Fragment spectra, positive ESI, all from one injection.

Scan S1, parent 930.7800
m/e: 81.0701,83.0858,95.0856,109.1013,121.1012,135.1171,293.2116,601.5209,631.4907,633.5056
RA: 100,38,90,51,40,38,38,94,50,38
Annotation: Ion formula probably C57H104NO8+. This ion alone may not settle the call. Estimated probability 0.55. Observed at 22.1 min.
Peak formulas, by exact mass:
  81.0701: C6H9+
  83.0858: C6H11+
  95.0856: C7H11+
  109.1013: C8H13+
  121.1012: C9H13+
  135.1171: C10H15+
  293.2116: C18H29O3+
  601.5209: C39H69O4+
  631.4907: C39H67O6+

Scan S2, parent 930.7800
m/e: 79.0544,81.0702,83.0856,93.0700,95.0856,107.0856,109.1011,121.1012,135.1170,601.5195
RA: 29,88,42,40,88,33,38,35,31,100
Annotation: Small ions: 135.1170 C10H15+, 121.1012 C9H13+, 109.1011 C8H13+, 107.0856 C8H11+, 95.0856 C7H11+, 93.0700 C7H9+, 83.0856 C6H11+, 81.0702 C6H9+, 79.0544 C6H7+. No formula scored well. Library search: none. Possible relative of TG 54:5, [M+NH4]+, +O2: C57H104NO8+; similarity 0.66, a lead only. Observed at 22.2 min.

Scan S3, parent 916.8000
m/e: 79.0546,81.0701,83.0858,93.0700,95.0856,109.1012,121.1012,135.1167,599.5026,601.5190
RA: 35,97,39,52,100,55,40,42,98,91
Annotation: Ion formula probably C57H106NO7+. Observed at 22.1 min.
Peak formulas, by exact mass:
  79.0546: C6H7+
  81.0701: C6H9+
  83.0858: C6H11+
  93.0700: C7H9+
  95.0856: C7H11+
  109.1012: C8H13+
  121.1012: C9H13+
  135.1167: C10H15+
  599.5026: C39H67O4+
  601.5190: C39H69O4+

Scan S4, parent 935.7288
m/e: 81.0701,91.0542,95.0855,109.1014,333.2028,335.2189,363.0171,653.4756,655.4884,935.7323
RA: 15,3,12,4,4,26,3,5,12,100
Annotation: Ion formula probably C57H100NaO8+. Observed at 22.1 min.
Peak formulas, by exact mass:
  81.0701: C6H9+
  91.0542: C7H7+
  95.0855: C7H11+
  109.1014: C8H13+
  333.2028: C18H30NaO4+
  335.2189: C18H32NaO4+
  655.4884: C39H68NaO6+
  935.7323: precursor

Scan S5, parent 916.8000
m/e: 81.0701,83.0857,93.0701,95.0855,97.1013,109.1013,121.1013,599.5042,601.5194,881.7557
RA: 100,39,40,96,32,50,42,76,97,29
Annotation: Ion formula probably C57H106NO7+. Observed at 22.2 min.
Peak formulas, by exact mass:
  81.0701: C6H9+
  83.0857: C6H11+
  93.0701: C7H9+
  95.0855: C7H11+
  97.1013: C7H13+
  109.1013: C8H13+
  121.1013: C9H13+
  599.5042: C39H67O4+
  601.5194: C39H69O4+
  881.7557: C57H101O6+ loss of H2O + NH3

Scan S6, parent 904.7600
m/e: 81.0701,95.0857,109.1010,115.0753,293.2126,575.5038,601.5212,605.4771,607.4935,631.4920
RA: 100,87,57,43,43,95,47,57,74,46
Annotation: Ion formula probably C55H102NO8+. Observed at 22.1 min.
Peak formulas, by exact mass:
  81.0701: C6H9+
  95.0857: C7H11+
  109.1010: C8H13+
  115.0753: C6H11O2+
  293.2126: C18H29O3+
  575.5038: C37H67O4+
  601.5212: C39H69O4+
  605.4771: C37H65O6+
  607.4935: C37H67O6+
  631.4920: C39H67O6+

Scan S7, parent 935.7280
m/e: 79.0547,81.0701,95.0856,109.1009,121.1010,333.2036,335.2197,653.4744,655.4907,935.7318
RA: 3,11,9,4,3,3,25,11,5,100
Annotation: Ion formula probably C57H100NaO8+. Observed at 22.2 min.
Peak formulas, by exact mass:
  79.0547: C6H7+
  81.0701: C6H9+
  95.0856: C7H11+
  109.1009: C8H13+
  121.1010: C9H13+
  333.2036: C18H30NaO4+
  335.2197: C18H32NaO4+
  653.4744: C39H66NaO6+
  935.7318: precursor

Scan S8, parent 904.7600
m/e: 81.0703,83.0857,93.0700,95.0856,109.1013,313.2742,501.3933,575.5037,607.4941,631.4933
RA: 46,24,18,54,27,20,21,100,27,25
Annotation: Ion formula probably C55H102NO8+. Observed at 22.3 min.
Peak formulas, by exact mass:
  81.0703: C6H9+
  83.0857: C6H11+
  93.0700: C7H9+
  95.0856: C7H11+
  109.1013: C8H13+
  313.2742: C19H37O3+
  501.3933: C32H53O4+
  575.5037: C37H67O4+
  607.4941: C37H67O6+
  631.4933: C39H67O6+

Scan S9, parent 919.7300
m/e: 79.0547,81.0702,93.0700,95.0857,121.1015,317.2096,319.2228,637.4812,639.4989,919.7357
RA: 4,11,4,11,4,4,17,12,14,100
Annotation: Composition C57H100NaO7+; not identified further. Likely class: Glycerolipids. Estimated probability 0.94. Observed at 22.2 min.
Peak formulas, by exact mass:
  79.0547: C6H7+
  81.0702: C6H9+
  93.0700: C7H9+
  95.0857: C7H11+
  121.1015: C9H13+
  317.2096: C18H30NaO3+
  919.7357: precursor

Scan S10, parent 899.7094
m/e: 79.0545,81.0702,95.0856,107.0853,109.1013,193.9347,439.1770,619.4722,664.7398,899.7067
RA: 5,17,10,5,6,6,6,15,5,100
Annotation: Ion formula probably C57H96NaO6+. Estimated probability 0.65. Observed at 22.1 min.
Peak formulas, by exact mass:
  79.0545: C6H7+
  81.0702: C6H9+
  95.0856: C7H11+
  107.0853: C8H11+
  109.1013: C8H13+
  899.7067: precursor

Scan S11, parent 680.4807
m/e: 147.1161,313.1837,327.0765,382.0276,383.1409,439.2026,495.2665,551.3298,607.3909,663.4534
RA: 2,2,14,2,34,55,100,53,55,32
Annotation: Likely Tris(2,4-di-tert-butylphenyl)phosphate, CC(C)(C)c1ccc(OP(=O)(Oc2ccc(C(C)(C)C)cc2C(C)(C)C)Oc2ccc(C(C)(C)C)cc2C(C)(C)C)c(C(C)(C)C)c1 (C42H63O4P, [M+NH4]+). Likely class: Organic phosphoric acids and derivatives. Estimated probability 0.84. Observed at 22.2 min.
Possible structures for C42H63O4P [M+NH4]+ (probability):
  Tris(2,4-di-tert-butylphenyl)phosphate, CC(C)(C)c1ccc(OP(=O)(Oc2ccc(C(C)(C)C)cc2C(C)(C)C)Oc2ccc(C(C)(C)C)cc2C(C)(C)C)c(C(C)(C)C)c1 (84%)
  not listed (16%)
Peak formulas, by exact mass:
  383.1409: C22H24O4P+
  439.2026: C26H32O4P+
  495.2665: C30H40O4P+ loss of C12H27N
  551.3298: C34H48O4P+ loss of C8H19N
  607.3909: C38H56O4P+ loss of C4H11N
  663.4534: C42H64O4P+ loss of NH3

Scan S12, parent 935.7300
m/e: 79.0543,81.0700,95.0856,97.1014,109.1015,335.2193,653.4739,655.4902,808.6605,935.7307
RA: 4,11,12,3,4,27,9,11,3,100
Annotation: Ion formula probably C57H100NaO8+. Observed at 22.3 min.
Peak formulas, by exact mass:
  79.0543: C6H7+
  81.0700: C6H9+
  95.0856: C7H11+
  97.1014: C7H13+
  109.1015: C8H13+
  335.2193: C18H32NaO4+
  653.4739: C39H66NaO6+
  655.4902: C39H68NaO6+
  808.6605: C52H88O6+•
  935.7307: precursor

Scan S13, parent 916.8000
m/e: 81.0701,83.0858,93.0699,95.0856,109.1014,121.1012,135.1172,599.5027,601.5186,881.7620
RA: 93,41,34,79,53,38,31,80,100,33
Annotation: Ion formula probably C57H106NO7+. Observed at 22.2 min.
Peak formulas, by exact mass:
  81.0701: C6H9+
  83.0858: C6H11+
  93.0699: C7H9+
  95.0856: C7H11+
  109.1014: C8H13+
  121.1012: C9H13+
  135.1172: C10H15+
  599.5027: C39H67O4+
  601.5186: C39H69O4+
  881.7620: C57H101O6+ loss of H2O + NH3

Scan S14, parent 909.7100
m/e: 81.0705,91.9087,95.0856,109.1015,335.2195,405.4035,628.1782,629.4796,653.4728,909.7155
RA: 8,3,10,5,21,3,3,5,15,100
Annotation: Small ions: 109.1015 C8H13+, 95.0856 C7H11+, 81.0705 C6H9+. No formula scored well. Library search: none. Observed at 22.3 min.

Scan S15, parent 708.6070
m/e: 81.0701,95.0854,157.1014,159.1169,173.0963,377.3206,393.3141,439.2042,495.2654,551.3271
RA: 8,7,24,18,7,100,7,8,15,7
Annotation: Small ions: 159.1169 C12H15+, 157.1014 C12H13+, 95.0854 C7H11+, 81.0701 C6H9+. Ranked ion formulas (unconfirmed): C50H78NO+, score 0.08. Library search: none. Observed at 22.2 min.

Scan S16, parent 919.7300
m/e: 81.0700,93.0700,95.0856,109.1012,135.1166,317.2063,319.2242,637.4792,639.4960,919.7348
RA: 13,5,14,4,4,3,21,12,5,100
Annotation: Ion formula probably C57H100NaO7+. Observed at 22.1 min.
Peak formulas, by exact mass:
  81.0700: C6H9+
  93.0700: C7H9+
  95.0856: C7H11+
  109.1012: C8H13+
  135.1166: C10H15+
  319.2242: C18H32NaO3+
  637.4792: C39H66NaO5+
  919.7348: precursor

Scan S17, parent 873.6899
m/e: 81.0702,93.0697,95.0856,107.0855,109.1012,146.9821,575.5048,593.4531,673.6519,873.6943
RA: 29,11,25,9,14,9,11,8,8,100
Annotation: Ion formula probably C55H94NaO6+. Observed at 22.3 min.
Peak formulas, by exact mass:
  81.0702: C6H9+
  93.0697: C7H9+
  95.0856: C7H11+
  107.0855: C8H11+
  109.1012: C8H13+
  575.5048: C37H67O4+
  593.4531: C37H62NaO4+
  673.6519: C45H85O3+
  873.6943: precursor

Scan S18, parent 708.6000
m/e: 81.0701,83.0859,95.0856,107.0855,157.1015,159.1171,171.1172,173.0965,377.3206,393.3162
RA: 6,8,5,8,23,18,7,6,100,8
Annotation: Small ions: 171.1172 C13H15+, 159.1171 C12H15+, 157.1015 C12H13+, 107.0855 C8H11+, 95.0856 C7H11+, 83.0859 C6H11+, 81.0701 C6H9+. Ranked ion formulas (unconfirmed): C39H82NO9+, score 0.32. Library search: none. Observed at 22.2 min.

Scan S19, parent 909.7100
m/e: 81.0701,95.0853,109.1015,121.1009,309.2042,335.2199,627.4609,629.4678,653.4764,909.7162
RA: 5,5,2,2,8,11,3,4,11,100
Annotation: Small ions: 121.1009 C9H13+, 109.1015 C8H13+, 95.0853 C7H11+, 81.0701 C6H9+. No formula scored well. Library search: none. Observed at 22.0 min.

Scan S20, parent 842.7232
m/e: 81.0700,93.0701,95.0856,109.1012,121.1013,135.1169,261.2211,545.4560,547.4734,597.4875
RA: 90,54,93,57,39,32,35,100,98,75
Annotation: Ion formula probably C51H97NNaO6+. This ion alone may not settle the call. Estimated probability 0.89. Observed at 22.3 min.
Peak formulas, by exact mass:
  81.0700: C6H9+
  93.0701: C7H9+
  95.0856: C7H11+
  109.1012: C8H13+
  121.1013: C9H13+
  135.1169: C10H15+
  261.2211: C18H29O+
  547.4734: C35H63O4+
  597.4875: C37H66NaO4+

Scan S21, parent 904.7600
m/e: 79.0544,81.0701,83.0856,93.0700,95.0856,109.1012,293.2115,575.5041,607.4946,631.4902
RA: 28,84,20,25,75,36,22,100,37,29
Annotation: Ion formula probably C55H102NO8+. Observed at 22.2 min.
Peak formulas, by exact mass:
  79.0544: C6H7+
  81.0701: C6H9+
  83.0856: C6H11+
  93.0700: C7H9+
  95.0856: C7H11+
  109.1012: C8H13+
  293.2115: C18H29O3+
  575.5041: C37H67O4+
  607.4946: C37H67O6+

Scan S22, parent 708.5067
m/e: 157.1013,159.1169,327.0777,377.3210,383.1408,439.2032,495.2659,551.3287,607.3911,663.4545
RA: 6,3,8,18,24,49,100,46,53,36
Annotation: Small ions: 157.1013 C12H13+. Ranked ion formulas (unconfirmed): C37H76NO7P2+, score 0.10. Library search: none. Observed at 22.1 min.

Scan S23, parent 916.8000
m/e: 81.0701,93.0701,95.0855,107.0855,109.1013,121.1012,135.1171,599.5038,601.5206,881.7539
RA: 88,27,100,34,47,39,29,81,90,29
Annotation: Ion formula probably C57H106NO7+. Observed at 22.1 min.
Peak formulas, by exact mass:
  81.0701: C6H9+
  93.0701: C7H9+
  95.0855: C7H11+
  107.0855: C8H11+
  109.1013: C8H13+
  121.1012: C9H13+
  135.1171: C10H15+
  599.5038: C39H67O4+
  601.5206: C39H69O4+

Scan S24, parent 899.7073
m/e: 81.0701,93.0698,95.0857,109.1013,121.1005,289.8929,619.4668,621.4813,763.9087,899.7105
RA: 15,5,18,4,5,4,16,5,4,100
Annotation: Small ions: 121.1005 C9H13+, 109.1013 C8H13+, 95.0857 C7H11+, 93.0698 C7H9+, 81.0701 C6H9+. No formula scored well. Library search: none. Observed at 22.1 min.

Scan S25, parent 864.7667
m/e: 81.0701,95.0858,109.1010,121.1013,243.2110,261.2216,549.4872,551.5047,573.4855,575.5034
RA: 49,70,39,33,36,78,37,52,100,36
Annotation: Ion formula probably C53H102NO7+. Estimated probability 0.61. Observed at 22.3 min.
Peak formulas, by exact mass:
  81.0701: C6H9+
  95.0858: C7H11+
  109.1010: C8H13+
  121.1013: C9H13+
  243.2110: C18H27+
  261.2216: C18H29O+
  549.4872: C35H65O4+
  551.5047: C35H67O4+
  575.5034: C37H67O4+

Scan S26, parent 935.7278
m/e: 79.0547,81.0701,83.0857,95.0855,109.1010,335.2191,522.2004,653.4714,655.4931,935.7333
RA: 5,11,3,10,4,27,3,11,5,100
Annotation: Ion formula probably C57H100NaO8+. Observed at 22.3 min.
Peak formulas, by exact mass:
  79.0547: C6H7+
  81.0701: C6H9+
  83.0857: C6H11+
  95.0855: C7H11+
  109.1010: C8H13+
  335.2191: C18H32NaO4+
  935.7333: precursor

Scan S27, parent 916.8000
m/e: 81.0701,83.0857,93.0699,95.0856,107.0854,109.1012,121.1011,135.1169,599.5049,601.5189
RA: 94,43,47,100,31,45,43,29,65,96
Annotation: Ion formula probably C57H106NO7+. Observed at 22.3 min.
Peak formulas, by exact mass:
  81.0701: C6H9+
  83.0857: C6H11+
  93.0699: C7H9+
  95.0856: C7H11+
  107.0854: C8H11+
  109.1012: C8H13+
  121.1011: C9H13+
  135.1169: C10H15+
  599.5049: C39H67O4+
  601.5189: C39H69O4+

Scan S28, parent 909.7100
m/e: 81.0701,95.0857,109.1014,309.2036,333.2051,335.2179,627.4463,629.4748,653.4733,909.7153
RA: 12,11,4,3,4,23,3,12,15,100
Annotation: Small ions: 109.1014 C8H13+, 95.0857 C7H11+, 81.0701 C6H9+. No formula scored well. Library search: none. Observed at 22.2 min.

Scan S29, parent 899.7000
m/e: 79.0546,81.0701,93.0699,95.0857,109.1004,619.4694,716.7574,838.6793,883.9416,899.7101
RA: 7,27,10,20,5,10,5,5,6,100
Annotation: Ion formula probably C57H94NaO6+. Observed at 22.1 min.

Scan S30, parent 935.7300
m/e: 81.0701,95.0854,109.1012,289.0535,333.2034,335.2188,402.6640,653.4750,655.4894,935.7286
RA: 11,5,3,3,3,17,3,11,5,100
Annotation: Ion formula probably C57H100NaO8+. Observed at 22.0 min.
Peak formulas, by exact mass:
  81.0701: C6H9+
  95.0854: C7H11+
  109.1012: C8H13+
  333.2034: C18H30NaO4+
  335.2188: C18H32NaO4+
  655.4894: C39H68NaO6+
  935.7286: precursor

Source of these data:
Species: Serratia plymuthica
MS platform: Q-Exactive
Preparation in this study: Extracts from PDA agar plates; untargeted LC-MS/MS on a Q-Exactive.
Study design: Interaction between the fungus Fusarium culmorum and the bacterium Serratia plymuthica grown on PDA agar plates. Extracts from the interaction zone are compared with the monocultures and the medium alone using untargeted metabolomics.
Treatment: monoculture
Medium: PDA agar
Study: Fusarium - Serratia Interaction
MassIVE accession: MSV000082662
